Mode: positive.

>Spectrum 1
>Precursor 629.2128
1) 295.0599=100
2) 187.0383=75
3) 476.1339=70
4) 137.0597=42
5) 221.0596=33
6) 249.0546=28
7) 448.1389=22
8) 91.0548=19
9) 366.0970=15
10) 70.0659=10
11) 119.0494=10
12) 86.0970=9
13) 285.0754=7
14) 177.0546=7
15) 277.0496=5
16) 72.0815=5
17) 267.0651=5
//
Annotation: Main product ions: 476.1339 C26H22NO8+, 295.0599 C17H11O5+, 187.0383 C11H7O3+, 137.0597 C8H9O2+. Best ion formula, uncertain: C34H33N2O10+. Energy setting: 27.5.

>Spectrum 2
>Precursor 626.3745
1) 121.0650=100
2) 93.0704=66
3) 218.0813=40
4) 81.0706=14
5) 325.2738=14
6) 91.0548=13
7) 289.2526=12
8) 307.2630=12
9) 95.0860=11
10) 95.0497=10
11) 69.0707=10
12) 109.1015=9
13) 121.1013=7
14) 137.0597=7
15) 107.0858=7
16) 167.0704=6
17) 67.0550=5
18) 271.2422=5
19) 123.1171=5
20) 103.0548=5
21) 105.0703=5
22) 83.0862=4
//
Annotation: Low-mass fragments fit 121.0650 C8H9O+, 95.0860 C7H11+, 95.0497 C6H7O+, 93.0704 C7H9+, 91.0548 C7H7+. Energy setting: 27.5.

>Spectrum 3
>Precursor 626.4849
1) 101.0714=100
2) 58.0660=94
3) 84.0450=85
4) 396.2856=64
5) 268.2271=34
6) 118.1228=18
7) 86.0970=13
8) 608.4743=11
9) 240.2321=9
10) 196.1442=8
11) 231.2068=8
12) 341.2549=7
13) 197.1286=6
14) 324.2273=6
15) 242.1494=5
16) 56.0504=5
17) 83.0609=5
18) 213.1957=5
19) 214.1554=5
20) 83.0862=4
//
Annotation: Neutral losses: H2O to 608.4743. Low-mass fragments fit 118.1228 C6H16NO+, 101.0714 C4H9N2O+, 86.0970 C5H12N+. Energy setting: 27.5.

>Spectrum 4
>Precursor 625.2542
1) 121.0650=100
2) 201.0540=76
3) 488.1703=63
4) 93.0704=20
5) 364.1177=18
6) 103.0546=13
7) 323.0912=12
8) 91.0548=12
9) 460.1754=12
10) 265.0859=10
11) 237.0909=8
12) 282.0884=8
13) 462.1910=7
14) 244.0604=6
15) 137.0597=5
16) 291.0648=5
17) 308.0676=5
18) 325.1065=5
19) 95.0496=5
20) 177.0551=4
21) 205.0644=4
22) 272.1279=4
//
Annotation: Main product ions: 488.1703 C28H26NO7+, 364.1177 C21H18NO5+, 201.0540 C12H9O3+, 121.0650 C8H9O+, 103.0546 C8H7+, 93.0704 C7H9+. [M+H]+ of C36H36N2O8; a weak lead is Cannabisin D, COc1cc(C2c3cc(O)c(OC)cc3C=C(C(=O)NCCc3ccc(O)cc3)C2C(=O)NCCc2ccc(O)cc2)ccc1O or something close to it. Energy setting: 27.5.
Candidates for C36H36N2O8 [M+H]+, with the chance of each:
- Cannabisin D, COc1cc(C2c3cc(O)c(OC)cc3C=C(C(=O)NCCc3ccc(O)cc3)C2C(=O)NCCc2ccc(O)cc2)ccc1O, p=0.32
- COc1cc(C2c3cc(O)c(OC)cc3C(=CC(=O)NCCc3ccc(O)cc3)C2C(=O)NCCc2ccc(O)cc2)ccc1O, p=0.08
- Grossamide or its isomer, COc1cc(C2Oc3c(OC)cc(C=CC(=O)NCCc4ccc(O)cc4)cc3C2C(=O)NCCc2ccc(O)cc2)ccc1O, p=0.06
- Heliotropamide, COc1cc(C=C2C(=O)N(CCc3ccc(O)cc3)C(c3ccc(O)c(OC)c3)C2C(=O)NCCc2ccc(O)cc2)ccc1O, p=0.03
- COc1cc(C=C(C(=O)NCCc2ccc(O)cc2)C(=Cc2ccc(O)c(OC)c2)C(=O)NCCc2ccc(O)cc2)ccc1O, p=0.03
- other, p=0.48

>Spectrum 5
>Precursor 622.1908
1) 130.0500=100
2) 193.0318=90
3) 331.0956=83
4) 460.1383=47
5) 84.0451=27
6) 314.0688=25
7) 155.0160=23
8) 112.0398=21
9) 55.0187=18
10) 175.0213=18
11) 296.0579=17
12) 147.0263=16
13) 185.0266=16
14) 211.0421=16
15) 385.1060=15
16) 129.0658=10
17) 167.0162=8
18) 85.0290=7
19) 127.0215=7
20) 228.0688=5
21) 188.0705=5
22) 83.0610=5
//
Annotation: Neutral losses: C6H10O5 to 460.1383. Low-mass fragments fit 130.0500 C5H8NO3+, 129.0658 C5H9N2O2+, 112.0398 C5H6NO2+. Energy setting: 27.5.

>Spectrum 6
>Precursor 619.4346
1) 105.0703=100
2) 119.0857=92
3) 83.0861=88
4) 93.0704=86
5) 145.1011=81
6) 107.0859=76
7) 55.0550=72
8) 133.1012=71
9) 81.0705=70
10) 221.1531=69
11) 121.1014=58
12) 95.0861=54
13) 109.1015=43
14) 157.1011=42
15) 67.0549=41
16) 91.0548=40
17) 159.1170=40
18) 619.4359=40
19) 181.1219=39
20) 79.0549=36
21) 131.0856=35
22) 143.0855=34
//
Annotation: Low-mass fragments fit 145.1011 C11H13+, 119.0857 C9H11+, 107.0859 C8H11+, 105.0703 C8H9+, 93.0704 C7H9+. Energy setting: 27.5.

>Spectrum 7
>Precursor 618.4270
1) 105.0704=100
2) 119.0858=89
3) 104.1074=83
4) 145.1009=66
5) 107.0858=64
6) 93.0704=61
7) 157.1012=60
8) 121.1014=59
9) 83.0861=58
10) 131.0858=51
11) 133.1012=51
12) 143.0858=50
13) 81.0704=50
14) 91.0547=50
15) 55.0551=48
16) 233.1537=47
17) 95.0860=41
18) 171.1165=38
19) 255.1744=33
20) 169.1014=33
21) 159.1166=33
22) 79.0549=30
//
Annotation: Low-mass fragments fit 145.1009 C11H13+, 119.0858 C9H11+, 107.0858 C8H11+, 105.0704 C8H9+, 104.1074 C5H14NO+. Possible markers: 104.1074 (choline). Energy setting: 27.5.

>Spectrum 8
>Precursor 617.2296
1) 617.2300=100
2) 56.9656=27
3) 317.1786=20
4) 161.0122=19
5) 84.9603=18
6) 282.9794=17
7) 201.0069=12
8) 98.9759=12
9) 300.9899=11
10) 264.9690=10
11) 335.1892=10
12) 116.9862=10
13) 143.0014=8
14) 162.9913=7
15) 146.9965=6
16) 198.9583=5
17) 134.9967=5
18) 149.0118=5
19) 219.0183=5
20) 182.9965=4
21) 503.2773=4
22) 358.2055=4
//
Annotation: No confident match or formula. Energy setting: 27.5.

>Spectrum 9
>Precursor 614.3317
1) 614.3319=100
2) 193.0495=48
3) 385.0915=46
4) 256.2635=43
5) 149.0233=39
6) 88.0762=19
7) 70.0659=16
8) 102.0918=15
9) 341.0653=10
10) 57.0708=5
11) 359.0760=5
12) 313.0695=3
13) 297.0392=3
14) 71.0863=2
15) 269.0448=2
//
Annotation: Tentative formulas, best first: C34H48NO9+ (score 0.68, explains 76%). Under C34H48NO9+: peaks explained: 385.0915 C20H17O8+, 341.0653 C18H13O7+, 256.2635 C16H34NO+, 193.0495 C10H9O4+, 149.0233 C8H5O3+, 57.0708 C4H9+. Energy setting: 27.5.

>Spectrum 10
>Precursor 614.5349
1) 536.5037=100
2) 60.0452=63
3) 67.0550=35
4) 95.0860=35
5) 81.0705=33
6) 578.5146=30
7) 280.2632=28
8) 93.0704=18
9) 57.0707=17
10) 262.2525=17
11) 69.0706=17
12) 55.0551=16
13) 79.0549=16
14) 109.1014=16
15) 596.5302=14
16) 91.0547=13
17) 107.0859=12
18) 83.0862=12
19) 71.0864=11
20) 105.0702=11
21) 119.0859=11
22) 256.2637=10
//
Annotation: Neutral losses: 2 H2O to 578.5146. Fragment formulas: 536.5037 C34H66NO3+, 67.0550 C5H7+. Best ion formula, uncertain: C36H72NO6+. Energy setting: 27.5.

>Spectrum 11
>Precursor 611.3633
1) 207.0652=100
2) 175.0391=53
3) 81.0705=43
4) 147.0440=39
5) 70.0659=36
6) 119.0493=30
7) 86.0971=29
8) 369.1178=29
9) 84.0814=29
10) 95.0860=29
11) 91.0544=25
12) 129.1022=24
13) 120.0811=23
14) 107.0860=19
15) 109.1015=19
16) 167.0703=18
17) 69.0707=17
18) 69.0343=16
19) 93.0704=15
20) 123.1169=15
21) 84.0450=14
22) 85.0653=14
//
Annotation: Low-mass fragments fit 129.1022 C6H13N2O+, 120.0811 C8H10N+, 95.0860 C7H11+, 91.0544 C7H7+, 84.0814 C5H10N+. Possible markers: 120.0811 (phenylalanine immonium), 91.0544 (benzyl or tropylium), 84.0814 (lysine or pipecolate immonium). Energy setting: 27.5.

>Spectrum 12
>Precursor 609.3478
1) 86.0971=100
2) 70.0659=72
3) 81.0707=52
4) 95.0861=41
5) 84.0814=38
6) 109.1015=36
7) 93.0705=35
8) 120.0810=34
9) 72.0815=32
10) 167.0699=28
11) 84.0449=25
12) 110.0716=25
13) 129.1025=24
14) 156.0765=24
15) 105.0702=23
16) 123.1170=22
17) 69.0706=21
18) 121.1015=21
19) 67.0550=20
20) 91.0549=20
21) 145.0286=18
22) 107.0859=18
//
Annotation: Low-mass fragments fit 120.0810 C8H10N+, 109.1015 C8H13+, 95.0861 C7H11+, 93.0705 C7H9+, 84.0449 C4H6NO+. Possible markers: 120.0810 (phenylalanine immonium), 84.0449 (glutamate or glutamine fragment). Energy setting: 27.5.

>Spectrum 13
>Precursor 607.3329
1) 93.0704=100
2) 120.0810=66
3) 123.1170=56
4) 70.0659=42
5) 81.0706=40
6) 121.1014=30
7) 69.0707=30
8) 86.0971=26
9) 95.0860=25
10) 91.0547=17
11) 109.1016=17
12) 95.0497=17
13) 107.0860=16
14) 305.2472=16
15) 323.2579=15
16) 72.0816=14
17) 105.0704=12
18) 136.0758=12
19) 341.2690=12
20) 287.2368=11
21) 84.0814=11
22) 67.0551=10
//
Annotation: Low-mass fragments fit 123.1170 C9H15+, 121.1014 C9H13+, 120.0810 C8H10N+, 95.0860 C7H11+, 93.0704 C7H9+. Possible markers: 120.0810 (phenylalanine immonium). Energy setting: 27.5.

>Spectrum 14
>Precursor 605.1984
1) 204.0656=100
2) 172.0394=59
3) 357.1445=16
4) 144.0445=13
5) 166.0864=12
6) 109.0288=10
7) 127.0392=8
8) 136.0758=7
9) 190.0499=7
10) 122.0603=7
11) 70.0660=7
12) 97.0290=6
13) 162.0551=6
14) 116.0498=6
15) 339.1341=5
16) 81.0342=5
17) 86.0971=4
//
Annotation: Low-mass fragments fit 136.0758 C8H10NO+, 127.0392 C6H7O3+, 122.0603 C7H8NO+, 109.0288 C6H5O2+, 97.0290 C5H5O2+. Tentative formulas, best first: C28H33N2O13+ (score 0.12, explains 87%). Energy setting: 27.5.

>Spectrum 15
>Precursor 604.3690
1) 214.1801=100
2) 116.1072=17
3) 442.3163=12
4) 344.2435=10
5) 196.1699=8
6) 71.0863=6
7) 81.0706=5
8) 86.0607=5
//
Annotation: Neutral losses: C6H10O5 to 442.3163. Main product ions: 442.3163 C24H44NO6+, 344.2435 C18H34NO5+, 214.1801 C12H24NO2+, 196.1699 C12H22NO+, 116.1072 C6H14NO+, 71.0863 C5H11+. Best ion formula, uncertain: C30H54NO11+. Energy setting: 27.5.

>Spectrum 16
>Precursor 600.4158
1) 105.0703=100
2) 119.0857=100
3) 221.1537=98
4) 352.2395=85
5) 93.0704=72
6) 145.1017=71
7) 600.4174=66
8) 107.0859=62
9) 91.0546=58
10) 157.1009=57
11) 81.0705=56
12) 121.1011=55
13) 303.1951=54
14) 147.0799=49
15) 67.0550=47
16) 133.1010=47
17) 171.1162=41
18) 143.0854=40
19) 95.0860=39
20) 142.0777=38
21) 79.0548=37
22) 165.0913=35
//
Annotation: Low-mass fragments fit 145.1017 C11H13+, 119.0857 C9H11+, 107.0859 C8H11+, 105.0703 C8H9+, 93.0704 C7H9+. Energy setting: 27.5.

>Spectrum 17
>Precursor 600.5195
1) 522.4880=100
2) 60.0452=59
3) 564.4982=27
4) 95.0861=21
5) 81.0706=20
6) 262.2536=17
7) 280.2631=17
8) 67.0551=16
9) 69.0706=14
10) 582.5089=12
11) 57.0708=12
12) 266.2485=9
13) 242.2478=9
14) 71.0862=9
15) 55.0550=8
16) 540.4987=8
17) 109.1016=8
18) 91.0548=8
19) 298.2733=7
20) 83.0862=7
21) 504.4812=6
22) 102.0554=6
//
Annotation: Neutral losses: H2O to 582.5089, 2 H2O to 564.4982. Main product ions: 564.4982 C35H66NO4+, 522.4880 C33H64NO3+, 95.0861 C7H11+. Best ion formula, uncertain: C35H70NO6+. Energy setting: 27.5.

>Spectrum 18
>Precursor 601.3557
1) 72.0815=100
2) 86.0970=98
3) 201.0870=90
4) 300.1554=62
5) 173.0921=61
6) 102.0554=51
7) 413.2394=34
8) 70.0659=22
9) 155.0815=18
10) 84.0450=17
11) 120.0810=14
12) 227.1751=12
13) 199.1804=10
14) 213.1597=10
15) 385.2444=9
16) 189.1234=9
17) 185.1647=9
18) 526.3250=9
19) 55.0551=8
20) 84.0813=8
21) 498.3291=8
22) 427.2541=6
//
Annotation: Low-mass fragments fit 173.0921 C7H13N2O3+, 155.0815 C7H11N2O2+, 120.0810 C8H10N+, 102.0554 C4H8NO2+, 86.0970 C5H12N+. Possible markers: 86.0970 (leucine or isoleucine immonium). Energy setting: 27.5.

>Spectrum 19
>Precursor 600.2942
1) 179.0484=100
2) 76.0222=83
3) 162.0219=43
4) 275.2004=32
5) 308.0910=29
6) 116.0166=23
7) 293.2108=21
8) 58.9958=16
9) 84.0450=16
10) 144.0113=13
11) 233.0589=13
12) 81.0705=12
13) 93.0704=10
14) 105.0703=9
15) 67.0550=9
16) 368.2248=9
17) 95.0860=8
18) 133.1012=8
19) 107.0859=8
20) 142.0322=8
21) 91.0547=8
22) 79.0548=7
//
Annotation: Peaks explained: 275.2004 C18H27O2+, 162.0219 C5H8NO3S+, 76.0222 C2H6NS+. Best ion formula, uncertain: C28H46N3O9S+. Class: Carboxylic acids and derivatives. Energy setting: 27.5.

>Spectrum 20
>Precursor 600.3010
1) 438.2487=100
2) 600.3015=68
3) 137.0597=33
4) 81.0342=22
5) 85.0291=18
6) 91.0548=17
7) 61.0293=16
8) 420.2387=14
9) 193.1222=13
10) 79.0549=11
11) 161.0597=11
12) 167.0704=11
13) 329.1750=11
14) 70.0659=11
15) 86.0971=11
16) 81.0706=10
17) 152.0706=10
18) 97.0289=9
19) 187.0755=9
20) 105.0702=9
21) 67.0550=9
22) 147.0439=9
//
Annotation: Neutral losses: C6H10O5 to 438.2487, C6H12O6 to 420.2387. Assigned ions: 438.2487 C23H36NO7+, 137.0597 C8H9O2+, 91.0548 C7H7+, 85.0291 C4H5O2+, 81.0342 C5H5O+, 61.0293 C2H5O2+. Best ion formula, uncertain: C29H46NO12+. Energy setting: 27.5.

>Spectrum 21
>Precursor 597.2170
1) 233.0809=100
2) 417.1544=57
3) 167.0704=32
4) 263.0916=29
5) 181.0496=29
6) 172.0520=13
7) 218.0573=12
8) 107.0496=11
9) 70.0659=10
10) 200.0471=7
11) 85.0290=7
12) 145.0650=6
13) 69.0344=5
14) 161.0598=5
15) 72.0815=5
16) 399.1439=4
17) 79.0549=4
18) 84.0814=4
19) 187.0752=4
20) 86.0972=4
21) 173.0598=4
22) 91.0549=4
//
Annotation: Neutral losses: C6H12O6 to 417.1544. Fragments: 417.1544 C22H25O8+, 263.0916 C14H15O5+, 233.0809 C13H13O4+, 181.0496 C9H9O4+, 167.0704 C9H11O3+, 107.0496 C7H7O+. [M+H]+ of C28H36O14; a weak lead is COc1cc(C(=O)C2COC(c3cc(OC)c(OC4OC(CO)C(O)C(O)C4O)c(OC)c3)C2CO)cc(OC)c1O or something close to it. Class: Lignan glycosides. Energy setting: 27.5.

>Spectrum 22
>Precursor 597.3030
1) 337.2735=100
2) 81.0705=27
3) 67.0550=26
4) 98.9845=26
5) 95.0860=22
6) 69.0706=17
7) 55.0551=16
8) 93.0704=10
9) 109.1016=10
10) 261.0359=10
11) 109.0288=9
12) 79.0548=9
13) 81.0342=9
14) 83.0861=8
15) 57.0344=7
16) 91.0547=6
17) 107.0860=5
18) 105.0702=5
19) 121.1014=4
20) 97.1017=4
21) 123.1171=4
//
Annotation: A weak lead: LPI 18:2, C27H49O12P, [M+H]+. Energy setting: 27.5.

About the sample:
Organism listed for the study: Portulaca oleracea
Acquired on: Q Exactive
Project: Reference metabolome of Portulaca oleracea, several tissues, redundant spectra removed
